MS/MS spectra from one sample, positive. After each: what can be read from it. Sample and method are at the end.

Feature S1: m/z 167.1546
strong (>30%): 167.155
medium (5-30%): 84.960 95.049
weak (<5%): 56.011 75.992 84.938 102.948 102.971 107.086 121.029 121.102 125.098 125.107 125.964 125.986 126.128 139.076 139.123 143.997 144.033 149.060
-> Tentative composition C10H19N2+. The call may need more than this one scan. Eluted at 10.2 min.

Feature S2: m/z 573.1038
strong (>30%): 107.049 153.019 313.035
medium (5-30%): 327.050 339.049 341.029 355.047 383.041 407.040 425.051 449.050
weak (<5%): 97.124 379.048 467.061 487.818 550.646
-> C30H21O12+; most likely C30H20O12 as [M+H]+. No structure assigned. Estimated probability 0.85. Eluted at 10.3 min.
Peak formulas, by exact mass: m/z 107.049 C7H7O+; m/z 153.019 C7H5O4+; m/z 313.035 C16H9O7+; m/z 327.050 C17H11O7+; m/z 341.029 C17H9O8+; m/z 383.041 C19H11O9+ loss of C11H10O3; m/z 407.040 C21H11O9+ loss of C9H10O3; m/z 425.051 C21H13O10+ loss of C9H8O2; m/z 449.050 C23H13O10+ loss of C7H8O2; m/z 467.061 C23H15O11+ loss of C7H6O

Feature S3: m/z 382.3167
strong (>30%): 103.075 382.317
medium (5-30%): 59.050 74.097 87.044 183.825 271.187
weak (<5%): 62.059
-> Tentative composition C19H44NO6+. Estimated probability 0.59. Eluted at 10.3 min.
Peak formulas, by exact mass: m/z 59.050 C3H7O+; m/z 87.044 C4H7O2+; m/z 103.075 C5H11O2+; m/z 382.317 C19H44NO6+ precursor
Chance of each structure for C19H40O6 [M+NH4]+: CCCCCCCCOCCOCCOCCOCCOCCOC: 40%; not listed: 60%

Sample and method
Organism or sample type: Adlercreutzia equolifaciens
Acquired on: Q Exactive
Preparation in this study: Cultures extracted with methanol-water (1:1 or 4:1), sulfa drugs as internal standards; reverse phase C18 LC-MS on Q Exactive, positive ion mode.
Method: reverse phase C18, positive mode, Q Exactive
Material: bacterial culture
Medium: PBS 1x enriched with chemical compounds
Time: 72 h
Extract: methanol-water 1:1
Setting: anaerobic
Study: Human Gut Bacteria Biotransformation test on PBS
